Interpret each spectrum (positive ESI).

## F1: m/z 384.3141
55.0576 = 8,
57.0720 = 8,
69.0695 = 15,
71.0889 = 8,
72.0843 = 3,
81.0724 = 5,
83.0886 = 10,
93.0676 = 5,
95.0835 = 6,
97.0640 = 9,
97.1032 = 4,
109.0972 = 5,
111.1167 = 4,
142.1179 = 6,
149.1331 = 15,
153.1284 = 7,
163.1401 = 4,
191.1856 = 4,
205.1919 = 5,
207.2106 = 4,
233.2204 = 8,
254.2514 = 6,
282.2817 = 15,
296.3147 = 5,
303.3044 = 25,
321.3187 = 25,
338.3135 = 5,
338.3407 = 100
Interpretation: By mass alone: 153.1284 C10H17O+, 149.1331 C11H17+, 69.0695 C5H9+. Retention time: 34.4 min.

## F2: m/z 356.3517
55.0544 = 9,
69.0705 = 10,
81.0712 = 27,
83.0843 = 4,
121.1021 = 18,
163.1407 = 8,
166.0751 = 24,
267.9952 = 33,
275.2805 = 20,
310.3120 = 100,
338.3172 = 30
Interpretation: Neutral losses: C2H6O to 310.3120. Fragment formulas: 310.3120 C20H40NO+, 121.1021 C9H13+, 81.0712 C6H9+. Composition C22H46NO2+; not identified further. (p = 0.99). Retention time: 33.2 min.

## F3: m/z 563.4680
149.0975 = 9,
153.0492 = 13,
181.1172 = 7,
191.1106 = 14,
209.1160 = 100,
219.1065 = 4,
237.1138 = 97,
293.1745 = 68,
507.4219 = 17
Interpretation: C35H63O5+; most likely C35H62O5 as [M+H]+. No structure assigned. (p = 0.94). Retention time: 34.7 min.

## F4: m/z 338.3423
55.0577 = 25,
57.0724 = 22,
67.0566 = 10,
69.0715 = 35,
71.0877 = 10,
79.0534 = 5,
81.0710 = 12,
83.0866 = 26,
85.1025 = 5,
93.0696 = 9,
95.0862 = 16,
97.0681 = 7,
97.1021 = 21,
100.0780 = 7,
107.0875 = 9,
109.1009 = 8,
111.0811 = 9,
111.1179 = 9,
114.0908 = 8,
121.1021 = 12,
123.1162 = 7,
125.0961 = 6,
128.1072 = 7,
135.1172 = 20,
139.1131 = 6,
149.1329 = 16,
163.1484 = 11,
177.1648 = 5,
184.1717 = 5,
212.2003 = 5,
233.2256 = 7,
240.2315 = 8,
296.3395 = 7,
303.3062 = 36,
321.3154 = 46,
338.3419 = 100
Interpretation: Neutral losses: NH3 to 321.3154, H2O + NH3 to 303.3062. Tentatively the lipid FA 22:1 amide (C22H43NO, [M+H]+). (p = 0.57). Retention time: 34.6 min.

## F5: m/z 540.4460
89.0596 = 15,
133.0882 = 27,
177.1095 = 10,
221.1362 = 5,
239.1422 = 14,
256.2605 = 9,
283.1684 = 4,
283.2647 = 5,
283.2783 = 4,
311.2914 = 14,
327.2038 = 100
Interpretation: Tentative composition C28H62NO8+. Likely class: Organooxygen compounds. (p = 0.78). Retention time: 33.9 min.

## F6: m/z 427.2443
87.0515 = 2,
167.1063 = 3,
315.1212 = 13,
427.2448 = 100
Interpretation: Fragment formulas: 315.1212 C16H20NaO5+, 167.1063 C10H15O2+. Tentative composition C24H36NaO5+. (p = 0.89). Retention time: 33.8 min.

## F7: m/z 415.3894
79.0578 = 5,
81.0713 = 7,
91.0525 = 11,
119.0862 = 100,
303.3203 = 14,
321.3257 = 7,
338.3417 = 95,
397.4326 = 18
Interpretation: By mass alone: 119.0862 C9H11+. Ranked ion formulas (unconfirmed): C24H51N2O3+ (score 0.52, explains 58%). If right, neutral C24H50N2O3, [M+H]+. Retention time: 34.5 min.

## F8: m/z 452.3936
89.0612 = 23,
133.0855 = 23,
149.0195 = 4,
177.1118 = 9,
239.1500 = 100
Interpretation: Likely CCCCCCCCCCCCCCOCCOCCOCCOCCOCCO or a close isomer (C24H50O6, [M+NH4]+). Likely class: Organooxygen compounds. (p = 0.73). Retention time: 34.0 min.
Ranked candidates for C24H50O6 [M+NH4]+: CCCCCCCCCCCCCCOCCOCCOCCOCCOCCO: 73% | not listed: 27%

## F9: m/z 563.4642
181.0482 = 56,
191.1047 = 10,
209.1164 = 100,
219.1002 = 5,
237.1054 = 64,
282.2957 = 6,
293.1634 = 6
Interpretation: Composition C35H63O5+; not identified further. A better scan would help confirm this. Retention time: 34.6 min.

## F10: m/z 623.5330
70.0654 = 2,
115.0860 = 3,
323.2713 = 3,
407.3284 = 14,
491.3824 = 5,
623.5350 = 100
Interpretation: Tentative composition C37H71N2O5+. A better scan would help confirm this. (p = 0.81). Retention time: 34.6 min.
Ranked candidates for C37H70N2O5 [M+H]+: CCCCCCCCC=CCCCCCCCC(=O)OC(CCCCCC)CCCCCCC(=O)NC(CCCN)C(=O)O: 8% | CCCCCCCCC=CCCCCCCCCCCCC(=O)OC(CCC)CCCCCC(=O)NC(CCCN)C(=O)O: 3% | not listed: 89%

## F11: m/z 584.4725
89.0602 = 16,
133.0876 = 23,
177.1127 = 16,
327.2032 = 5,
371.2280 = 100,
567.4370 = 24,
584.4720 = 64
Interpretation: Fragments: 371.2280 C16H35O9+, 327.2032 C14H31O8+, 177.1127 C8H17O4+, 89.0602 C4H9O2+. C30H66NO9+; most likely C30H62O9 as [M+NH4]+. No structure assigned. (p = 0.80). Retention time: 33.9 min.
Ranked candidates for C30H62O9 [M+NH4]+: CCCCCCCCCCCCCCOCCOCCOCCOCCOCCOCCOCCOCCO: 43% | CCCCCCCCCCCCC(C)OCCOCCOCCOCCOCCOCCOCCOCCO (in silico): 5% | not listed: 52%

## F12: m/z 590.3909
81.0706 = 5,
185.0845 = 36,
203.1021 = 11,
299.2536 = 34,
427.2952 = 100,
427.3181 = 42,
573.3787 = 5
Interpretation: Tentative composition C30H56NO10+. A better scan would help confirm this. (p = 0.78). Retention time: 33.5 min.

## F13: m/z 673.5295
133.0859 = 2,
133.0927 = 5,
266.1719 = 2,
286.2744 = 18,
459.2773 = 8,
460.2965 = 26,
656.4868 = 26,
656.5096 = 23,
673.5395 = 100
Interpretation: Tentative composition C34H74NO11+. What was isolated is the M+1 isotope of that ion. Retention time: 34.2 min.

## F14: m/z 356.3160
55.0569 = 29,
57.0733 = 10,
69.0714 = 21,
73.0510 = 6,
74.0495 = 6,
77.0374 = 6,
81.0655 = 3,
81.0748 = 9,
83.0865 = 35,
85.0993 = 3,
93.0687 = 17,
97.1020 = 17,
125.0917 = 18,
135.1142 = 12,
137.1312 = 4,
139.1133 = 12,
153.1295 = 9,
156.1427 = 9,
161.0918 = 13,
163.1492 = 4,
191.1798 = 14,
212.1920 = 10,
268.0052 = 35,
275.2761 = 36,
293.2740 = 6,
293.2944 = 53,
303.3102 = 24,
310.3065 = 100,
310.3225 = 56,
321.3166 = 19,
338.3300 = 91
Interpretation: Fragments: 191.1798 C14H23+, 97.1020 C7H13+, 83.0865 C6H11+. Tentative composition C21H42NO3+. Retention time: 33.3 min.

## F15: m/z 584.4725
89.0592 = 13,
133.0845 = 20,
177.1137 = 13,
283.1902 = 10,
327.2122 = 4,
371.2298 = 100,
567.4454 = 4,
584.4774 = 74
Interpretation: C30H66NO9+; most likely C30H62O9 as [M+NH4]+. No structure assigned. (p = 0.81). Retention time: 34.0 min.
Ranked candidates for C30H62O9 [M+NH4]+: CCCCCCCCCCCCCCOCCOCCOCCOCCOCCOCCOCCOCCO: 43% | CCCCCCCCCCCCC(C)OCCOCCOCCOCCOCCOCCOCCOCCO (in silico): 5% | not listed: 52%

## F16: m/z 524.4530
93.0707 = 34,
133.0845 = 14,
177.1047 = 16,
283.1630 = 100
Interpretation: Tentative composition C28H62NO7+. A better scan would help confirm this. Retention time: 33.9 min.

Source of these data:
Source given for the study: vinegar
Acquired on: Agilent 5977B,  TripleTOF5600
Run details: material: commercial vinegar
Dataset: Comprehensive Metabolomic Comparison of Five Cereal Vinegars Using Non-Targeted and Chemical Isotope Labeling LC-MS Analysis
